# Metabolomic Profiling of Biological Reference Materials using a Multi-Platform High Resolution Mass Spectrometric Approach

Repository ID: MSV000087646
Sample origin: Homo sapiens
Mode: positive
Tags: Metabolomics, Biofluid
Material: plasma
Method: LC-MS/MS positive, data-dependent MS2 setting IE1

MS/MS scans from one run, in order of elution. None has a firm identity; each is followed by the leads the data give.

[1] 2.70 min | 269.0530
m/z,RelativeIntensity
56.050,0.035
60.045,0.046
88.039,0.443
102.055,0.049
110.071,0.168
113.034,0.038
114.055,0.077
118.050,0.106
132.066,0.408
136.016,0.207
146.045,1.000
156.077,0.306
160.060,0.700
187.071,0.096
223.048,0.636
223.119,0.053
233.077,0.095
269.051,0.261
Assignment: Ion formula probably C9H14KN2O5+. Another ion of the same compound would help confirm this.
Assigned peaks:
  m/z 60.045 C2H6NO+
  m/z 88.039 C3H6NO2+
  m/z 102.055 C4H8NO2+
  m/z 114.055 C5H8NO2+
  m/z 118.050 C4H8NO3+
  m/z 132.066 C5H10NO3+
  m/z 136.016 C5H7KNO+
  m/z 146.045 C5H8NO4+
  m/z 160.060 C6H10NO4+
  m/z 187.071 C7H11N2O4+ (C2H3KO lost)
  m/z 223.048 C8H12KN2O3+ (CH2O2 lost)
  m/z 269.051 C9H14KN2O5+ precursor

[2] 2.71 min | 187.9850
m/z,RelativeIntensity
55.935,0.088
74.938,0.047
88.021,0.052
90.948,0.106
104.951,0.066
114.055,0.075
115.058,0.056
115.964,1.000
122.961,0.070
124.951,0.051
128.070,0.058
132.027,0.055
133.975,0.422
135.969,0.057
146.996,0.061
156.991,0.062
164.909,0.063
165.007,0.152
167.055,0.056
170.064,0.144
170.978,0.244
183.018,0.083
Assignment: Not annotated.

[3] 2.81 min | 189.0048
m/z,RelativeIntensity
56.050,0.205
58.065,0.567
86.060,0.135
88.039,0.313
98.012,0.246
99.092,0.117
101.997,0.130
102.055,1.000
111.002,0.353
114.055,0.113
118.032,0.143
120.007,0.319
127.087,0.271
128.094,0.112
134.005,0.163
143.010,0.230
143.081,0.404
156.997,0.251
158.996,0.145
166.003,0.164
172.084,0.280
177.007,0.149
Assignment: By mass alone: 88.039 C3H6NO2+, 56.050 C3H6N+.

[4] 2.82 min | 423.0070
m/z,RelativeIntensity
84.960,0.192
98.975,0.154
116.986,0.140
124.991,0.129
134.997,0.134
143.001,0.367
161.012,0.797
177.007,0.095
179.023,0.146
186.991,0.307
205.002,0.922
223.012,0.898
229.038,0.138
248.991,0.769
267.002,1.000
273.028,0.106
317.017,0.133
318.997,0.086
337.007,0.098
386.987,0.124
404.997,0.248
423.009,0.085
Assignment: Reads as metal adduct ion.

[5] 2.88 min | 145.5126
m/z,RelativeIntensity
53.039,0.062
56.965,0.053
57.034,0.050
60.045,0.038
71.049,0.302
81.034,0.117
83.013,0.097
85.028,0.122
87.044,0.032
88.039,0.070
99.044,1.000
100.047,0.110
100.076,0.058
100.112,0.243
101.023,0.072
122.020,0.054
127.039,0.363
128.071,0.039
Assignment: Unassigned.

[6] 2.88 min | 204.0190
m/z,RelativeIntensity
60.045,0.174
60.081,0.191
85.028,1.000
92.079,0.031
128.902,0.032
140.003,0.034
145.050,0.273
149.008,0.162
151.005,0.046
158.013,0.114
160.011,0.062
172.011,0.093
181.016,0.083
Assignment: Precursor loses CH2O2 to 158.013. By mass alone: 60.045 C2H6NO+.

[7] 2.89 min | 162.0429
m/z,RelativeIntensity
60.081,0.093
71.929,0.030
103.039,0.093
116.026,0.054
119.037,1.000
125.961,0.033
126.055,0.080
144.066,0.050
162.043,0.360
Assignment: Precursor loses HNCO to 119.037.

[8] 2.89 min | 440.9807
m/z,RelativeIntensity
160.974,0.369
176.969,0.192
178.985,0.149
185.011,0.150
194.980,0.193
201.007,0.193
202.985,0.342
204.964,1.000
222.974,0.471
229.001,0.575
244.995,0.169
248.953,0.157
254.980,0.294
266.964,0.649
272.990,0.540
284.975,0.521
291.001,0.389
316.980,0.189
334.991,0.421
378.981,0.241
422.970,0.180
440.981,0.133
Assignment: Reads as inorganic or metal-containing ion.

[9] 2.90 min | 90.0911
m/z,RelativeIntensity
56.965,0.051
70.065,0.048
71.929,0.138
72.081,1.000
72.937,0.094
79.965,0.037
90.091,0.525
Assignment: Likely Dimethylethanolamine, CN(C)CCO (C4H11NO, [M+H]+).
Ranked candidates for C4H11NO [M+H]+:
  Dimethylethanolamine, CN(C)CCO 79%
  something else 21%
Assigned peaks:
  m/z 72.081 C4H10N+ (H2O lost)
  m/z 90.091 C4H12NO+ precursor

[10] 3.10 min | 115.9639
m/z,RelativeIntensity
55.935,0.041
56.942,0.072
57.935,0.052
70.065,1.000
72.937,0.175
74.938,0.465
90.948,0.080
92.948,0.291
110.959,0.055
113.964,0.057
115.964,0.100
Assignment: Reads as inorganic or metal-containing ion.

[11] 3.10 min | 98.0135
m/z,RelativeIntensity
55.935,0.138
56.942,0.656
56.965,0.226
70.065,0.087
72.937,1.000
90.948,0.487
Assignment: Reads as inorganic or metal-containing ion.

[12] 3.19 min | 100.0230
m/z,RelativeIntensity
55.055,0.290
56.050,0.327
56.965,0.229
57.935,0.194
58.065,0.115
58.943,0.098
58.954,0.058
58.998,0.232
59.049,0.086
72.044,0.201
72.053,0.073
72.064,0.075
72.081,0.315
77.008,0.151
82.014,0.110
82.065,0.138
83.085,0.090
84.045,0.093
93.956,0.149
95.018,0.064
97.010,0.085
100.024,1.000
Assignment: No annotation.

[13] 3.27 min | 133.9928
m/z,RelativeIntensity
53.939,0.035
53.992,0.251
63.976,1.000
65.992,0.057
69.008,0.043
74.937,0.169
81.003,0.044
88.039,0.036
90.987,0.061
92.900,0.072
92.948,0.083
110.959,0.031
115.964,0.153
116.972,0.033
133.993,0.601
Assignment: Reads as inorganic or metal-containing ion.

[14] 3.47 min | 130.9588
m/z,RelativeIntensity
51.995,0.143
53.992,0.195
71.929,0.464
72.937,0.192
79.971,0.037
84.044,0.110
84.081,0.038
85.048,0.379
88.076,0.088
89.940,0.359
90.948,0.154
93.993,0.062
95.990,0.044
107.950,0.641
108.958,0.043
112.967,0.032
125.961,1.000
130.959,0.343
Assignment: Unknown.

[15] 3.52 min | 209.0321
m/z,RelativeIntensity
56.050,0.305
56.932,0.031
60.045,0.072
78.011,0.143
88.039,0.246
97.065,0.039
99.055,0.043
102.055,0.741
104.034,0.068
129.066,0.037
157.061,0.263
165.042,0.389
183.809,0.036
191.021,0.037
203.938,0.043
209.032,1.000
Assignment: Precursor loses CO2 to 165.042. Ranked ion formulas (unconfirmed): C5H10N2O5P+ (score 0.68, explains 76%); C6H10ClN2O4+ (score 0.15, explains 89%). Assuming C5H10N2O5P+: assigned ions: 191.021 C5H8N2O4P+, 165.042 C4H10N2O3P+, 129.066 C5H9N2O2+, 102.055 C4H8NO2+, 99.055 C4H7N2O+, 88.039 C3H6NO2+, 60.045 C2H6NO+, 56.050 C3H6N+.

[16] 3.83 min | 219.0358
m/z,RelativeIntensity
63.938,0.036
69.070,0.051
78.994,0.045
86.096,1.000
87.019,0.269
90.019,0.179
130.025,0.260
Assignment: Ion formula probably C5H7N4O6+. This scan alone may not settle the call. Much of the strong signal is not assigned to this ion.

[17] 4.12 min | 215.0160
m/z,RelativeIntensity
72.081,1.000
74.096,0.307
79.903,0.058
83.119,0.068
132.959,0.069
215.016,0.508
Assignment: Unassigned.

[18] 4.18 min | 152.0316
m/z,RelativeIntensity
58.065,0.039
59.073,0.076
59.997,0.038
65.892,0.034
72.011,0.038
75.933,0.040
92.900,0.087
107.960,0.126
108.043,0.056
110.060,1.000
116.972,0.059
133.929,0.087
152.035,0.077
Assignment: The ion is C5H7NNaO3+. Another ion of the same compound would help confirm this.

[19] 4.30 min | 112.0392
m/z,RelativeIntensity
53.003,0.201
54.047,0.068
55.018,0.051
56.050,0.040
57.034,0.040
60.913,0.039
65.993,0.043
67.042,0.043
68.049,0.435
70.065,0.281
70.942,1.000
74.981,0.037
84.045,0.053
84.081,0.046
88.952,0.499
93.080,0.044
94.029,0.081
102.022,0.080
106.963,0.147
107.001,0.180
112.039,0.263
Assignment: C5H6NO2+; most likely C5H5NO2 as [M+H]+. No structure assigned. Much of the strong signal is not assigned to this ion.

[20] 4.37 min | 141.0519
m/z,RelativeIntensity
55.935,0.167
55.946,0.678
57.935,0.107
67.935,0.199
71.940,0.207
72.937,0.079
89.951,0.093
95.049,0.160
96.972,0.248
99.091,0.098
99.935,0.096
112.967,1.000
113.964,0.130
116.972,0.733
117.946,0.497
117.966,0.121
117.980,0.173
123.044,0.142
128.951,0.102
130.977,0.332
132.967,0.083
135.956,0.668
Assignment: No annotation.

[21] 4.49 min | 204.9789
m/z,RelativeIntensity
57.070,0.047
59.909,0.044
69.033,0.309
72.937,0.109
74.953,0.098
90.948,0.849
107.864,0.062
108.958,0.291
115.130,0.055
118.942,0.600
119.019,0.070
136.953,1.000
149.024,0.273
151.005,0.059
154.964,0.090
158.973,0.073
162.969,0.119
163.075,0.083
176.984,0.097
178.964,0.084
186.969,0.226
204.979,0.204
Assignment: Reads as inorganic or metal-containing ion.

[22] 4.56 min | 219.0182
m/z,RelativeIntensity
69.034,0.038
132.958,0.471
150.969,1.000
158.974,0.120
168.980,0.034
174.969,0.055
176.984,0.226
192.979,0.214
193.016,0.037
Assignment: Reads as inorganic or metal-containing ion.
